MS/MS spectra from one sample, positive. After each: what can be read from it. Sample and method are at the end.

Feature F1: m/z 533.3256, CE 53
dominant [above 50% of base peak] at m/z 482.2798.
intermediate [15-50%] at m/z 518.3007 / 128.0179 / 126.0221 [C2H8NO3S+] / 119.0858 [C9H11+] / 105.0700 [C8H9+] / 93.0701 [C7H9+] / 91.0543 [C7H7+] / 81.0700 [C6H9+] / 79.0544 [C6H7+] / 67.0545 [C5H7+].
minor [below 15%] at m/z 159.1170 [C12H15+] / 95.0495 [C6H7O+] / 55.0547 [C4H7+].
-> Ion formula probably C26H49N2O7S+. Retention 6.2 min.

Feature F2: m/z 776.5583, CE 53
dominant [above 50% of base peak] at m/z 95.0493 [C6H7O+] / 91.0542 [C7H7+] / 79.0544 [C6H7+] / 67.0545 [C5H7+].
intermediate [15-50%] at m/z 636.5392 / 393.2957 / 392.2917 [C24H40O4+•] / 386.2776 / 385.2727 [C18H42O6P+] / 105.0700 [C8H9+] / 93.0701 [C7H9+] / 81.0700 [C6H9+] / 65.0387 [C5H5+] / 55.0546 [C4H7+].
-> Ion formula probably C45H79NO7P+. Retention 6.4 min.

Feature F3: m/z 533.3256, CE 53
dominant [above 50% of base peak] at m/z 518.3018 [C25H46N2O7S+•] / 482.2794.
intermediate [15-50%] at m/z 500.2902 / 131.0858 [C10H11+] / 129.0702 [C10H9+] / 128.0178 / 126.0220 [C2H8NO3S+] / 119.0855 [C9H11+] / 105.0700 [C8H9+] / 93.0699 [C7H9+] / 91.0543 [C7H7+] / 81.0699 [C6H9+] / 79.0543 [C6H7+] / 67.0545 [C5H7+].
-> [M+NH4]+ of C26H45NO7S; a weak lead is Taurocholic acid, CC(CCC(=O)NCCS(=O)(=O)O)C1CCC2C3C(O)CC4CC(O)CCC4(C)C3CC(O)C12C or something close to it. Retention 6.4 min.

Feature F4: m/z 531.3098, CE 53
dominant [above 50% of base peak] at m/z 516.2870 [C25H44N2O7S+•].
intermediate [15-50%] at m/z 498.2816 / 480.2780 / 126.0221 [C2H8NO3S+] / 105.0700 [C8H9+] / 91.0543 [C7H7+] / 67.0544 [C5H7+].
minor [below 15%] at m/z 155.0860 [C12H11+] / 142.0783 [C11H10+•] / 128.0622 [C10H8+•] / 93.0700 [C7H9+] / 81.0700 [C6H9+] / 79.0543 [C6H7+] / 55.0546 [C4H7+].
-> Ion formula probably C26H47N2O7S+. This ion alone may not settle the call. Retention 6.0 min.

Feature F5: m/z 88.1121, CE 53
dominant [above 50% of base peak] at m/z 71.0857 [C5H11+ (loss of NH3)] / 71.0130.
intermediate [15-50%] at m/z 88.1120 [precursor].
minor [below 15%] at m/z 70.0656 / 55.0549 / 53.0027.
-> Composition C5H14N+; not identified further. Class: Organonitrogen compounds. A better scan would help confirm this. Retention 6.3 min.

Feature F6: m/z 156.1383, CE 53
dominant [above 50% of base peak] at m/z 58.0655 [C3H8N+ (loss of C6H10O)].
intermediate [15-50%] at m/z 59.0688.
minor [below 15%] at m/z 119.1115 / 116.0706 / 83.0490 [C5H7O+ (loss of C4H11N)] / 70.0652 [C4H8N+ (loss of C5H10O)].
-> [M+H]+ of C9H17NO, probably Triacetonamine, CC1(C)CC(=O)CC(C)(C)N1. Class: Piperidines. Retention 6.4 min.
Structure candidates for C9H17NO [M+H]+, most likely first: Triacetonamine, CC1(C)CC(=O)CC(C)(C)N1 86% | not listed 14%

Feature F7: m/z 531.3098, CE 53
dominant [above 50% of base peak] at m/z 516.2871 [C25H44N2O7S+•].
intermediate [15-50%] at m/z 498.2781 / 480.2774 / 126.0220 [C2H8NO3S+] / 105.0700 [C8H9+] / 91.0543 [C7H7+] / 67.0545 [C5H7+].
minor [below 15%] at m/z 141.0699 [C11H9+] / 128.0178 / 119.0856 [C9H11+] / 93.0700 [C7H9+] / 81.0700 [C6H9+] / 79.0543 [C6H7+] / 55.0547 [C4H7+].
-> Ion formula probably C26H47N2O7S+. This ion alone may not settle the call. Retention 6.0 min.

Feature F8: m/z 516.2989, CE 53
dominant [above 50% of base peak] at m/z 481.2814.
intermediate [15-50%] at m/z 126.0221 [C2H8NO3S+] / 105.0701 [C8H9+] / 91.0544 [C7H7+] / 79.0544 [C6H7+].
minor [below 15%] at m/z 499.2942 / 463.2731 [C23H43O7S+ (loss of C3H3N)] / 150.1033 [C10H14O+•] / 119.0856 [C9H11+] / 106.0733 / 93.0702 [C7H9+] / 81.0700 [C6H9+] / 67.0544 [C5H7+] / 55.0546 [C4H7+].
-> Composition C26H46NO7S+; not identified further. Retention 6.3 min.

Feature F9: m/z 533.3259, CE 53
dominant [above 50% of base peak] at m/z 481.2817 / 126.0221 [C2H8NO3S+].
intermediate [15-50%] at m/z 517.3027 / 105.0701 [C8H9+] / 91.0544 [C7H7+] / 79.0543 [C6H7+] / 67.0545 [C5H7+].
minor [below 15%] at m/z 499.2916 / 119.0858 [C9H11+] / 106.0733 / 93.0700 [C7H9+] / 92.0577 / 81.0700 [C6H9+] / 55.0547 [C4H7+].
-> Ion formula probably C26H49N2O7S+. Retention 6.3 min.

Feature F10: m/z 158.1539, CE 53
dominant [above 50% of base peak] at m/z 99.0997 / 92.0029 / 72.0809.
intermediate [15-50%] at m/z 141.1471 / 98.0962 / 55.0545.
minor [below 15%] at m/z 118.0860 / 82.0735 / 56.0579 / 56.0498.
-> C9H20NO+; most likely C9H19NO as [M+H]+. No structure assigned. Much of the strong signal is not assigned to this ion. Retention 6.2 min.

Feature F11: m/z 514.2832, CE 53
dominant [above 50% of base peak] at m/z 498.2754.
intermediate [15-50%] at m/z 480.2725 / 143.0858 [C11H11+] / 142.0780 [C11H10+•] / 128.0623 [C10H8+•] / 128.0179 / 126.0222 [C2H8NO3S+] / 105.0699 [C8H9+] / 95.0491 [C6H7O+] / 91.0543 [C7H7+] / 81.0699 [C6H9+] / 79.0543 [C6H7+] / 67.0544 [C5H7+] / 55.0546 [C4H7+].
-> Ion formula probably C26H44NO7S+. A better scan would help confirm this. Retention 6.0 min.

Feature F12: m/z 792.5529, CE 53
dominant [above 50% of base peak] at m/z 652.5403 / 91.0543 [C7H7+].
intermediate [15-50%] at m/z 95.0493 [C6H7O+] / 81.0699 [C6H9+] / 79.0543 [C6H7+] / 67.0545 [C5H7+] / 57.0703 [C4H9+] / 55.0546 [C4H7+].
minor [below 15%] at m/z 115.0543 [C9H7+] / 105.0703 [C8H9+] / 95.0857 [C7H11+] / 93.0701 [C7H9+] / 92.0576 / 65.0388 [C5H5+].
-> Ion formula probably C45H79NO8P+. Retention 6.6 min.

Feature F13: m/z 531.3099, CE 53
dominant [above 50% of base peak] at m/z 516.2886.
intermediate [15-50%] at m/z 498.2834 / 480.2779 / 126.0220 [C2H8NO3S+] / 119.0857 [C9H11+] / 105.0700 [C8H9+] / 93.0699 [C7H9+] / 91.0544 [C7H7+] / 81.0700 [C6H9+] / 79.0544 [C6H7+] / 67.0544 [C5H7+] / 55.0547 [C4H7+].
minor [below 15%] at m/z 129.0703 [C10H9+] / 95.0855 [C7H11+].
-> Ion formula probably C26H47N2O7S+. This ion alone may not settle the call. Retention 6.0 min.

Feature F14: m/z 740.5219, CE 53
dominant [above 50% of base peak] at m/z 600.5075 / 91.0544 [C7H7+].
intermediate [15-50%] at m/z 95.0856 [C7H11+] / 95.0493 [C6H7O+] / 81.0699 [C6H9+] / 79.0544 [C6H7+] / 67.0545 [C5H7+] / 57.0703 [C4H9+] / 55.0547 [C4H7+].
minor [below 15%] at m/z 105.0702 [C8H9+] / 93.0700 [C7H9+] / 92.0578 / 71.0857 [C5H11+] / 65.0387 [C5H5+].
-> Composition C41H75NO8P+; not identified further. Retention 6.7 min.

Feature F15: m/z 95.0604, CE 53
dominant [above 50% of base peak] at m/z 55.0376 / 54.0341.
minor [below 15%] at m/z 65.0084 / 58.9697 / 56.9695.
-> Ion formula probably C5H7N2+. Much of the strong signal is not assigned to this ion. Retention 6.2 min.

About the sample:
Organism: Mus musculus
Acquired on: Thermo Q Exactive Orbitrap
Study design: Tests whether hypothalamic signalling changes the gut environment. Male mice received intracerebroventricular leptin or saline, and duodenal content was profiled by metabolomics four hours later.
Time: 4 h after injection
Treatment: vehicle (saline)
Material: duodenum intestinal content
This injection: treatment group: Vehicle; chromatography: HILIC; Merck SeQuant ZIC-HILIC (150 x 2.1 mm, 5 µm)
Project: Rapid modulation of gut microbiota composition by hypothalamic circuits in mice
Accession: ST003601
